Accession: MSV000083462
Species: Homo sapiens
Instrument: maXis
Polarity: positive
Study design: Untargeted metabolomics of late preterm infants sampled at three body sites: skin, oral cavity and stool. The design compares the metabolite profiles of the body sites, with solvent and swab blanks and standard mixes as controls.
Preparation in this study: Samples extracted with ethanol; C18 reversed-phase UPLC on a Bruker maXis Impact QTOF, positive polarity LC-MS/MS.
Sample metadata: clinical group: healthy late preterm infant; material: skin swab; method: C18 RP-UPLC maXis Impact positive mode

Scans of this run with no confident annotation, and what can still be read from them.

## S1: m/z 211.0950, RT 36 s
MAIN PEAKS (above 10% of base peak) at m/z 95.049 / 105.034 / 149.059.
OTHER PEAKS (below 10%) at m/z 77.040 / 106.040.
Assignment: [M+H]+ of C11H14O4; best candidate, uncertain: 2-(2-Hydroxyethoxy)ethyl benzoate, O=C(OCCOCCO)c1ccccc1. Likely class: Benzene and substituted derivatives. Confidence 0.55.
Candidates for C11H14O4 [M+H]+, with the chance of each: 2-(2-Hydroxyethoxy)ethyl benzoate, O=C(OCCOCCO)c1ccccc1 55%; something else 45%
Annotated peaks: m/z 149.059 C9H9O2+ (C2H6O2 lost); m/z 105.034 C7H5O+ (C4H10O3 lost); m/z 95.049 C6H7O+ (C5H8O3 lost); m/z 77.040 C6H5+ (C5H10O4 lost)

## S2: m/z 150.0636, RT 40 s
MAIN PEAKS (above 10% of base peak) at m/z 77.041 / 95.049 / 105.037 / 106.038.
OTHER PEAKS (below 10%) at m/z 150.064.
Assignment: Composition C9H9O2+; not identified further. The selected precursor is its M+1 isotope peak.

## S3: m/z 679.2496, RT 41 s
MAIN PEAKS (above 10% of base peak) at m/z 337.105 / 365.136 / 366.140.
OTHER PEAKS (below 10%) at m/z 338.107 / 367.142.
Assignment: Formula candidates: C29H43O18+ (score 0.08, explains 95%). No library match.

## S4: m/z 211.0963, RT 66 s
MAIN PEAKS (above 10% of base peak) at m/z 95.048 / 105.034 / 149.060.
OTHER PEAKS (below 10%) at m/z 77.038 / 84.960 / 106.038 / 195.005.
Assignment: Likely 2-(2-Hydroxyethoxy)ethyl benzoate, O=C(OCCOCCO)c1ccccc1 (C11H14O4, [M+H]+). Likely class: Benzene and substituted derivatives. Confidence 0.75.
Candidates for C11H14O4 [M+H]+, with the chance of each: 2-(2-Hydroxyethoxy)ethyl benzoate, O=C(OCCOCCO)c1ccccc1 75%; something else 25%
Annotated peaks: m/z 149.060 C9H9O2+ (piece *CCOC(=O)c1ccccc1); m/z 105.034 C7H5O+ benzoyl; m/z 95.048 C6H7O+ (C5H8O3 lost); m/z 77.038 C6H5+ phenyl

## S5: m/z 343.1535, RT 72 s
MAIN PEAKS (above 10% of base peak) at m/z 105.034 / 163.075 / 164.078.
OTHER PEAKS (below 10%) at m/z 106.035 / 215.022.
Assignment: [M+H]+ of C20H22O5; best candidate, uncertain: Di(propylene glycol) dibenzoate, CC(COCC(C)OC(=O)c1ccccc1)OC(=O)c1ccccc1. Likely class: Benzene and substituted derivatives. Confidence 0.61.
Candidates for C20H22O5 [M+H]+, with the chance of each: Di(propylene glycol) dibenzoate, CC(COCC(C)OC(=O)c1ccccc1)OC(=O)c1ccccc1 61%; 2-(2-benzoyloxypropoxy)propyl benzoate, CC(COC(=O)c1ccccc1)OCC(C)OC(=O)c1ccccc1 11%; 3-(3-benzoyloxypropoxy)propyl benzoate, O=C(OCCCOCCCOC(=O)c1ccccc1)c1ccccc1 10%; 2-(1-benzoyloxypropan-2-yloxy)propyl benzoate, CC(COC(=O)c1ccccc1)OC(C)COC(=O)c1ccccc1 9%; something else 9%
Annotated peaks: m/z 163.075 C10H11O2+ (C10H12O3 lost); m/z 105.034 C7H5O+

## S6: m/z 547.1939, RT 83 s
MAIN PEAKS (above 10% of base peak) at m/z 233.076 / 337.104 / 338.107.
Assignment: Formula candidates: C26H31N2O11+ (score 0.10, explains 100%). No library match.

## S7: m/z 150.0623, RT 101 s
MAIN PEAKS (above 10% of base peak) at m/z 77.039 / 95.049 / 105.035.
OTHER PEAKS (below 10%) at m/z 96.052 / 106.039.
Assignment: Composition C9H9O2+; not identified further. The selected precursor is its M+1 isotope peak. Confidence 0.96.

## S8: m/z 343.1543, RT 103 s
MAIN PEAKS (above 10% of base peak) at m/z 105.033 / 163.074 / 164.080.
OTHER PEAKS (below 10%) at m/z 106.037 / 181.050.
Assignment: [M+H]+ of C20H22O5; best candidate, uncertain: Di(propylene glycol) dibenzoate, CC(COCC(C)OC(=O)c1ccccc1)OC(=O)c1ccccc1. Likely class: Benzene and substituted derivatives. Confidence 0.61.
Candidates for C20H22O5 [M+H]+, with the chance of each: Di(propylene glycol) dibenzoate, CC(COCC(C)OC(=O)c1ccccc1)OC(=O)c1ccccc1 61%; 2-(2-benzoyloxypropoxy)propyl benzoate, CC(COC(=O)c1ccccc1)OCC(C)OC(=O)c1ccccc1 11%; 3-(3-benzoyloxypropoxy)propyl benzoate, O=C(OCCCOCCCOC(=O)c1ccccc1)c1ccccc1 10%; 2-(1-benzoyloxypropan-2-yloxy)propyl benzoate, CC(COC(=O)c1ccccc1)OC(C)COC(=O)c1ccccc1 9%; something else 9%
Annotated peaks: m/z 181.050 C9H9O4+ (C11H14O lost); m/z 163.074 C10H11O2+ (C10H12O3 lost); m/z 105.033 C7H5O+

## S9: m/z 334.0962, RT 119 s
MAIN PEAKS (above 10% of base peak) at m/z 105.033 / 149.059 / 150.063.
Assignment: Formula candidates: C15H17N3O4P+ (score 0.08, explains 100%). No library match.

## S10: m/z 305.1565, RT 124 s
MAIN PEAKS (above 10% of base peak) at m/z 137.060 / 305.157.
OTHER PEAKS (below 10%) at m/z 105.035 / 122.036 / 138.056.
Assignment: Likely Hexaethylene glycol, OCCOCCOCCOCCOCCOCCO (C12H26O7, [M+Na]+). This ion alone may not settle the call. Confidence 0.79.
Annotated peaks: m/z 305.157 precursor; m/z 137.060 C8H9O2+ (C4H17NaO5 lost); m/z 105.035 C7H5O+

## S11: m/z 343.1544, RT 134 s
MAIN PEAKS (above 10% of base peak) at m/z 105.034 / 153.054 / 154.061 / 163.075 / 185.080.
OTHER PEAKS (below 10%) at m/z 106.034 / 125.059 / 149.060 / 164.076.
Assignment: [M+H]+ of C20H22O5; best candidate, uncertain: Di(propylene glycol) dibenzoate, CC(COCC(C)OC(=O)c1ccccc1)OC(=O)c1ccccc1. Likely class: Benzene and substituted derivatives. Confidence 0.58.
Candidates for C20H22O5 [M+H]+, with the chance of each: Di(propylene glycol) dibenzoate, CC(COCC(C)OC(=O)c1ccccc1)OC(=O)c1ccccc1 58%; 2-(2-benzoyloxypropoxy)propyl benzoate, CC(COC(=O)c1ccccc1)OCC(C)OC(=O)c1ccccc1 11%; 3-(3-benzoyloxypropoxy)propyl benzoate, O=C(OCCCOCCCOC(=O)c1ccccc1)c1ccccc1 10%; 2-(1-benzoyloxypropan-2-yloxy)propyl benzoate, CC(COC(=O)c1ccccc1)OC(C)COC(=O)c1ccccc1 9%; something else 12%
Annotated peaks: m/z 185.080 C9H13O4+ (C11H10O lost); m/z 163.075 C10H11O2+ (C10H12O3 lost); m/z 153.054 C8H9O3+ (C12H14O2 lost); m/z 149.060 C9H9O2+ (C11H14O3 lost); m/z 125.059 C7H9O2+; m/z 105.034 C7H5O+

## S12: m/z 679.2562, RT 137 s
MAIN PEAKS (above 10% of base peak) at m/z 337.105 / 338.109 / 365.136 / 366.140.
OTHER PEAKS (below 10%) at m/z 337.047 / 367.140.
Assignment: Formula candidates: C40H39O10+ (score 0.18, explains 91%). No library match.

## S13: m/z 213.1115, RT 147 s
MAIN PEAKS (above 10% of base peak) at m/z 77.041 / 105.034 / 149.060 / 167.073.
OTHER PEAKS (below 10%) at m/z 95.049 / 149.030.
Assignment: C11H17O4+; most likely C11H16O4 as [M+H]+. No structure assigned. This scan alone may not settle the call. Confidence 0.79.
Candidates for C11H16O4 [M+H]+, with the chance of each: 4-(3-hydroxypropyl)-2,6-dimethoxyphenol, COc1cc(CCCO)cc(OC)c1O 10%; 2-[2-hydroxyethoxy(phenyl)methoxy]ethanol, OCCOC(OCCO)c1ccccc1 3%; something else 87%
Annotated peaks: m/z 149.060 C9H9O2+ (C2H8O2 lost); m/z 105.034 C7H5O+ (C4H12O3 lost); m/z 95.049 C6H7O+ (C5H10O3 lost)

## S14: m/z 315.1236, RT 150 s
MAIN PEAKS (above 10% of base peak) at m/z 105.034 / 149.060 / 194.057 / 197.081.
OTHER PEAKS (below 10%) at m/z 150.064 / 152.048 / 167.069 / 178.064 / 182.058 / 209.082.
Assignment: Likely Diethylene glycol dibenzoate, O=C(OCCOCCOC(=O)c1ccccc1)c1ccccc1 (C18H18O5, [M+H]+). Likely class: Benzene and substituted derivatives. Confidence 0.86.
Candidates for C18H18O5 [M+H]+, with the chance of each: Diethylene glycol dibenzoate, O=C(OCCOCCOC(=O)c1ccccc1)c1ccccc1 86%; something else 14%
Annotated peaks: m/z 209.082 C11H13O4+ (piece *OCCOCCOC(=O)c1ccccc1); m/z 197.081 C10H13O4+ (C8H6O lost); m/z 149.060 C9H9O2+ (piece *CCOC(=O)c1ccccc1); m/z 105.034 C7H5O+ benzoyl

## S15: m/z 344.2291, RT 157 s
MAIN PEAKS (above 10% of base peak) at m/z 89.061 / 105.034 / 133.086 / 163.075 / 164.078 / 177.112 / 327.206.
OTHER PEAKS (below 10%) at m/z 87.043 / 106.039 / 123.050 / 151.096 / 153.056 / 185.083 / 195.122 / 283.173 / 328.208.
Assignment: Likely heptaethylene glycol, OCCOCCOCCOCCOCCOCCOCCO (C14H30O8, [M+NH4]+). Confidence 0.88.
Candidates for C14H30O8 [M+NH4]+, with the chance of each: heptaethylene glycol, OCCOCCOCCOCCOCCOCCOCCO 88%; something else 12%
Annotated peaks: m/z 283.173 C12H27O7+ (piece *OCCOCCOCCOCCOCCOCCO); m/z 195.122 C8H19O5+ (piece *OCCOCCOCCOCCO); m/z 177.112 C8H17O4+ (piece *CCOCCOCCOCCO); m/z 163.075 C10H11O2+ (C4H23NO6 lost); m/z 153.056 C8H9O3+ (C6H25NO5 lost); m/z 151.096 C6H15O4+ (piece *OCCOCCOCCO); m/z 133.086 C6H13O3+ (piece *CCOCCOCCO); m/z 105.034 C7H5O+; m/z 89.061 C4H9O2+ (piece *CCOCCO); m/z 87.043 C4H7O2+

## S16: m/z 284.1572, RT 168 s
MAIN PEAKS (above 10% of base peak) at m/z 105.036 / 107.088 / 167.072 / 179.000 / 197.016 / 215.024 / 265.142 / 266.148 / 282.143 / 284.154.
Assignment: Best ion formula, uncertain: C15H23O5+. The selected precursor is its M+1 isotope peak.

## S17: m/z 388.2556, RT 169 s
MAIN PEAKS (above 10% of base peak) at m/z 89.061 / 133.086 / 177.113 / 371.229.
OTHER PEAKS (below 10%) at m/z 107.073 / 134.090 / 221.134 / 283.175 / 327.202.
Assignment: Likely Octaethylene glycol, OCCOCCOCCOCCOCCOCCOCCOCCO (C16H34O9, [M+NH4]+). Likely class: Organooxygen compounds. Confidence 0.89.
Candidates for C16H34O9 [M+NH4]+, with the chance of each: Octaethylene glycol, OCCOCCOCCOCCOCCOCCOCCOCCO 89%; something else 11%
Annotated peaks: m/z 371.229 C16H35O9+ (NH3 lost); m/z 283.175 C12H27O7+ (piece *OCCOCCOCCOCCOCCOCCO); m/z 177.113 C8H17O4+ (piece *CCOCCOCCOCCO); m/z 133.086 C6H13O3+ (piece *CCOCCOCCO); m/z 89.061 C4H9O2+ (piece *CCOCCO)

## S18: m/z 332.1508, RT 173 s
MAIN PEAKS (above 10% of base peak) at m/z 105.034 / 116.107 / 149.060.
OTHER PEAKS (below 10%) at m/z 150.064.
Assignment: Likely Diethylene glycol dibenzoate, O=C(OCCOCCOC(=O)c1ccccc1)c1ccccc1 or a close isomer (C18H18O5, [M+NH4]+). Confidence 0.88.
Candidates for C18H18O5 [M+NH4]+, with the chance of each: Diethylene glycol dibenzoate, O=C(OCCOCCOC(=O)c1ccccc1)c1ccccc1 45%; something else 55%
Annotated peaks: m/z 149.060 C9H9O2+ (C9H13NO3 lost); m/z 105.034 C7H5O+

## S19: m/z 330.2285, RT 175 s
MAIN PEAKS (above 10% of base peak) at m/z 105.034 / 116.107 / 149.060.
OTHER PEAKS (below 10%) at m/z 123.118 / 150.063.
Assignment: Best ion formula, uncertain: C17H32NO5+. This spectrum alone may not be enough to confirm it. Confidence 0.70.
Annotated peaks: m/z 149.060 C9H9O2+ (C8H23NO3 lost); m/z 123.118 C9H15+; m/z 105.034 C7H5O+
